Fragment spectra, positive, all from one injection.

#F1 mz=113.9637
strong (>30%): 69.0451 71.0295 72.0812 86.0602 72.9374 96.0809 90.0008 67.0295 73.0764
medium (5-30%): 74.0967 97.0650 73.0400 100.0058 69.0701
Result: No confident formula. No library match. Retention time: 6.1 min.

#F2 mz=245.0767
strong (>30%): 112.0507 125.0347 [C5H5N2O2+] 191.0452 [C9H7N2O3+ (3 H2O lost)] 209.0559 [C9H9N2O4+ (2 H2O lost)] 155.0453 [C6H7N2O3+ (C3H6O3 lost)] 135.0030 [C2H3N2O5+] 179.0453 [C8H7N2O3+ (CH6O3 lost)]
medium (5-30%): 167.0453 [C7H7N2O3+ (C2H6O3 lost)] 113.0347 [C4H5N2O2+] 163.0504 [C8H7N2O2+ (CH6O4 lost)] 132.0658 [C5H10NO3+] 115.0503 [C4H7N2O2+] 100.0394 [C4H6NO2+] 148.0395 [C8H6NO2+ (CH7NO4 lost)]
Result: The ion is C9H13N2O6+. Estimated probability 1.00. Retention time: 0.3 min.

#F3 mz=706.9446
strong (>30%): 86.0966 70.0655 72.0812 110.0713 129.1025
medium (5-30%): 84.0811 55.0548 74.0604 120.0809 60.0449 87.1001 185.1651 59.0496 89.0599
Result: Fragments with one fitting formula: 129.1025 C6H13N2O+, 120.0809 C8H10N+, 110.0713 C5H8N3+, 89.0599 C4H9O2+, 86.0966 C5H12N+, 84.0811 C5H10N+, 74.0604 C3H8NO+, 72.0812 C4H10N+, 70.0655 C4H8N+, 60.0449 C2H6NO+, 59.0496 C3H7O+, 55.0548 C4H7+. No confident formula. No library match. Retention time: 3.6 min.

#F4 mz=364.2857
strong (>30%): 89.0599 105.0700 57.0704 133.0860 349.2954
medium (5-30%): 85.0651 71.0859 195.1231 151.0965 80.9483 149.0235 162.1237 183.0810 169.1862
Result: Fragments with one fitting formula: 162.1237 C6H16N3O2+, 151.0965 C6H15O4+, 133.0860 C6H13O3+, 105.0700 C8H9+, 89.0599 C4H9O2+, 85.0651 C5H9O+, 71.0859 C5H11+, 57.0704 C4H9+. No confident formula. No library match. Retention time: 5.6 min.

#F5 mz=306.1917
strong (>30%): 101.0599 [C5H9O2+]
medium (5-30%): 229.1438 [C12H21O4+ (C2H7NO2 lost)] 90.9767 102.0631
Result: C14H28NO6+; most likely C14H24O6 as [M+NH4]+. No structure assigned. Estimated probability 0.70. Retention time: 3.9 min.

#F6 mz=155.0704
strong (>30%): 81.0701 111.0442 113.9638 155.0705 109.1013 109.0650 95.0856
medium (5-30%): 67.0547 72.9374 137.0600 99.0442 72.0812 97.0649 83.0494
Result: Mass differences fit H2O to 137.0600, CH2O2 to 109.0650, C2H2O3 to 81.0701. Fragments with one fitting formula: 137.0600 C8H9O2+, 111.0442 C6H7O2+, 109.0650 C7H9O+, 99.0442 C5H7O2+, 97.0649 C6H9O+, 95.0856 C7H11+, 83.0494 C5H7O+, 81.0701 C6H9+, 67.0547 C5H7+. No confident formula. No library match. Retention time: 3.1 min.

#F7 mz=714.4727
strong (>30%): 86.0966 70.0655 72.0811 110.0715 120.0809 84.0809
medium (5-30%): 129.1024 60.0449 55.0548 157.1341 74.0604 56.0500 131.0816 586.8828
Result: Fragments with one fitting formula: 157.1341 C8H17N2O+, 131.0816 C5H11N2O2+, 129.1024 C6H13N2O+, 120.0809 C8H10N+, 110.0715 C5H8N3+, 86.0966 C5H12N+, 84.0809 C5H10N+, 74.0604 C3H8NO+, 72.0811 C4H10N+, 70.0655 C4H8N+, 60.0449 C2H6NO+, 56.0500 C3H6N+. No confident formula. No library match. Retention time: 3.9 min.

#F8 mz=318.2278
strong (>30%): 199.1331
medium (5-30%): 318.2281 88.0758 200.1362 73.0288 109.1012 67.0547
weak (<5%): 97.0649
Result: Formula candidates: C16H32NO5+, score 0.73. Top candidate: [M+H]+ of C16H31NO5. If C16H32NO5+: main product ions: 199.1331 C11H19O3+, 109.1012 C8H13+, 97.0649 C6H9O+, 88.0758 C4H10NO+, 73.0288 C3H5O2+, 67.0547 C5H7+. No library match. Retention time: 2.5 min.

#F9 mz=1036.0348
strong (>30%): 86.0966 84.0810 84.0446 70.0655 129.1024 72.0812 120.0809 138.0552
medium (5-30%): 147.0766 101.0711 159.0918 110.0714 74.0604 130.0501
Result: Fragments with one fitting formula: 159.0918 C10H11N2+, 147.0766 C5H11N2O3+, 138.0552 C7H8NO2+, 130.0501 C5H8NO3+, 129.1024 C6H13N2O+, 120.0809 C8H10N+, 110.0714 C5H8N3+, 101.0711 C4H9N2O+, 86.0966 C5H12N+, 84.0810 C5H10N+, 84.0446 C4H6NO+, 74.0604 C3H8NO+, 72.0812 C4H10N+, 70.0655 C4H8N+. No confident formula. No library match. Retention time: 4.2 min.

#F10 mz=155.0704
strong (>30%): 113.9638 81.0701 [C6H9+ (C2H2O3 lost)] 95.0856 111.0443 [C6H7O2+ (C2H4O lost)] 109.0650 [C7H9O+ (CH2O2 lost)] 72.9374 109.1014 155.0704 [precursor]
medium (5-30%): 131.9745 137.0598 [C8H9O2+ (H2O lost)] 67.0546 [C5H7+ (C3H4O3 lost)] 97.0649 [C6H9O+ (C2H2O2 lost)] 149.9619 93.0699 [C7H9+ (CH2O3 lost)]
Result: The ion is C8H11O3+. Estimated probability 0.96. Retention time: 2.4 min.

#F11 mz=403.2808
strong (>30%): 84.0810 [C5H10N+]
medium (5-30%): 403.2810 [precursor] 254.1752 [C14H24NO3+] 385.2696 [C20H37N2O5+ (H2O lost)] 333.6522 188.8921 90.9767 193.0913 195.9784 72.0634 100.0510 153.8893 146.0301 109.1014 [C8H13+]
Result: Tentative composition C20H39N2O6+. Another ion of the same compound would help confirm this. Estimated probability 0.82. Retention time: 3.0 min.

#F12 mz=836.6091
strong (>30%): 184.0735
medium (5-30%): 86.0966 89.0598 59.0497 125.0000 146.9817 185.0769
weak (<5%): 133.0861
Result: Tentatively the lipid PC 40:6 (C48H84NO8P, [M+H]+). What was isolated is the M+2 isotope of that ion. Estimated probability 0.54. Retention time: 6.4 min.

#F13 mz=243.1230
strong (>30%): 58.0657 167.0707 [C9H11O3+ (C3H8O2 lost)] 139.0754 [C8H11O2+] 128.0709 170.1180 225.1124 [C12H17O4+ (H2O lost)]
medium (5-30%): 123.1168 [C9H15+] 207.1016 [C12H15O3+ (2 H2O lost)] 140.1440 123.0806 [C8H11O+] 95.0853 [C7H11+] 168.0738 167.1072 [C10H15O2+ (C2H4O3 lost)] 161.0967 [C11H13O+ (CH6O4 lost)]
Result: The ion is C12H19O5+. Another ion of the same compound would help confirm this. Estimated probability 0.95. Retention time: 2.2 min.

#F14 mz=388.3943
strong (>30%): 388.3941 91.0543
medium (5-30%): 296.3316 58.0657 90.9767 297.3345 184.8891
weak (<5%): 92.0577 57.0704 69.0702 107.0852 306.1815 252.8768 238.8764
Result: Formula candidates: C27H50N+, score 0.74. If C27H50N+: fragment formulas: 296.3316 C20H42N+, 107.0852 C8H11+, 91.0543 C7H7+, 69.0702 C5H9+, 58.0657 C3H8N+, 57.0704 C4H9+. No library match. Retention time: 6.2 min.

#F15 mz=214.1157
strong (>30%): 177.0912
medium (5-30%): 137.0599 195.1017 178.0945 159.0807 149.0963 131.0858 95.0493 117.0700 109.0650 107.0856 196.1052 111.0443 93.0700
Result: C11H17O4+; most likely C11H16O4 as [M+H]+. No structure assigned. What was isolated is the M+1 isotope of that ion. Estimated probability 0.72. Retention time: 2.4 min.

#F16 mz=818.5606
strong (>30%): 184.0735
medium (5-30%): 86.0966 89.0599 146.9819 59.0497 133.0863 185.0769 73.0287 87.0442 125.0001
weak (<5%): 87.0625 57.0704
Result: Fragments with one fitting formula: 133.0863 C6H13O3+, 89.0599 C4H9O2+, 87.0442 C4H7O2+, 86.0966 C5H12N+, 73.0287 C3H5O2+, 59.0497 C3H7O+. No confident formula. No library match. Retention time: 6.5 min.

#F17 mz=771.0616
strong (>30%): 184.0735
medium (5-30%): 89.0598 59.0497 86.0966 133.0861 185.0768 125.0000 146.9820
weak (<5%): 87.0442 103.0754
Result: Fragments with one fitting formula: 133.0861 C6H13O3+, 89.0598 C4H9O2+, 86.0966 C5H12N+, 59.0497 C3H7O+. No confident formula. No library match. Retention time: 6.9 min.

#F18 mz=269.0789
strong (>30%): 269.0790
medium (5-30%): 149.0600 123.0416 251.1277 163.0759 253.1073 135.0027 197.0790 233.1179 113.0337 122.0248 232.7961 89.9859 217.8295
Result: The ion is C11H18KO5+. Another ion of the same compound would help confirm this. Retention time: 2.5 min.

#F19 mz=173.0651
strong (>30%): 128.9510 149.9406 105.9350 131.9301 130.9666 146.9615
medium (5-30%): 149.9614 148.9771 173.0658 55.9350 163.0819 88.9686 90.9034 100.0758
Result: No confident formula. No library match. Retention time: 0.5 min.

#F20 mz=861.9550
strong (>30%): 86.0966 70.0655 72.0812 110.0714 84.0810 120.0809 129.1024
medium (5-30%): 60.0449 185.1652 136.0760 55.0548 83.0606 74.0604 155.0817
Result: Fragments with one fitting formula: 155.0817 C7H11N2O2+, 136.0760 C8H10NO+, 129.1024 C6H13N2O+, 120.0809 C8H10N+, 110.0714 C5H8N3+, 86.0966 C5H12N+, 84.0810 C5H10N+, 83.0606 C4H7N2+, 74.0604 C3H8NO+, 72.0812 C4H10N+, 70.0655 C4H8N+, 60.0449 C2H6NO+, 55.0548 C4H7+. No confident formula. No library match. Retention time: 3.6 min.

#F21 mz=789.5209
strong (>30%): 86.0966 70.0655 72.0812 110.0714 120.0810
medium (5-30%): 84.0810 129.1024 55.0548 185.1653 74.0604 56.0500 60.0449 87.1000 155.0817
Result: Fragments with one fitting formula: 155.0817 C7H11N2O2+, 129.1024 C6H13N2O+, 120.0810 C8H10N+, 110.0714 C5H8N3+, 86.0966 C5H12N+, 84.0810 C5H10N+, 74.0604 C3H8NO+, 72.0812 C4H10N+, 70.0655 C4H8N+, 60.0449 C2H6NO+, 56.0500 C3H6N+. No confident formula. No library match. Retention time: 3.9 min.

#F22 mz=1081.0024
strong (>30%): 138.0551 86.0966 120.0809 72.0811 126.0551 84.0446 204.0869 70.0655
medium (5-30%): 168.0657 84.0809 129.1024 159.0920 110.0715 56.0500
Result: Fragments with one fitting formula: 168.0657 C8H10NO3+, 159.0920 C10H11N2+, 138.0551 C7H8NO2+, 129.1024 C6H13N2O+, 126.0551 C6H8NO2+, 120.0809 C8H10N+, 110.0715 C5H8N3+, 86.0966 C5H12N+, 84.0809 C5H10N+, 84.0446 C4H6NO+, 72.0811 C4H10N+, 70.0655 C4H8N+, 56.0500 C3H6N+. No confident formula. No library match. Retention time: 4.1 min.

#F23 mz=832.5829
strong (>30%): 184.0735 [C5H15NO4P+] 146.9820 86.0965 [C5H12N+]
medium (5-30%): 89.0598 59.0496 [C3H7O+] 245.9970 706.3263 480.3280 125.0003 [C2H6O4P+] 720.9938 73.0288 [C3H5O2+] 442.8943 440.7450 183.9764
Result: C48H83NO8P+; most likely C48H82NO8P as [M+H]+. No structure assigned. Likely class: Glycerophospholipids. This scan alone may not settle the call. Estimated probability 0.90. Retention time: 5.9 min.

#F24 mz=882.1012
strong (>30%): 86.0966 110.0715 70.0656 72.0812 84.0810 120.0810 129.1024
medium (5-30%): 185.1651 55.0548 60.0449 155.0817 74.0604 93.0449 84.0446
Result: Fragments with one fitting formula: 155.0817 C7H11N2O2+, 129.1024 C6H13N2O+, 120.0810 C8H10N+, 110.0715 C5H8N3+, 93.0449 C5H5N2+, 86.0966 C5H12N+, 84.0810 C5H10N+, 84.0446 C4H6NO+, 74.0604 C3H8NO+, 72.0812 C4H10N+, 70.0656 C4H8N+, 60.0449 C2H6NO+. No confident formula. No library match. Retention time: 3.7 min.

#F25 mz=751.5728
strong (>30%): 89.0598 59.0496 [C3H7O+] 86.0966 [C5H12N+] 146.9820 [C2H5NaO4P+] 184.0735 133.0861
medium (5-30%): 73.0287 [C3H5O2+] 103.0755 [C5H11O2+] 87.0443 [C4H7O2+] 147.1019 [C7H15O3+] 101.0598 [C5H9O2+] 177.1123 117.0911 [C6H13O2+] 55.0547 [C4H7+]
Result: C41H81N2NaO6P+; most likely C41H81N2O6P as [M+Na]+. No structure assigned. Estimated probability 0.73. Retention time: 6.5 min.

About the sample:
Organism: Mus musculus
Instrument: Q Exactive
Study design: Pregnant mouse dams were given ampicillin or PBS either before delivery (antepartum) or after birth (postpartum). Fecal and serum samples from dams and infants were profiled by untargeted LC-MS/MS over time to see how maternal antibiotics change the metabolome.
Material: serum
Method: C18 positive mode DDA Q Exactive
Project: Maternal Infant Mouse Antibiotics
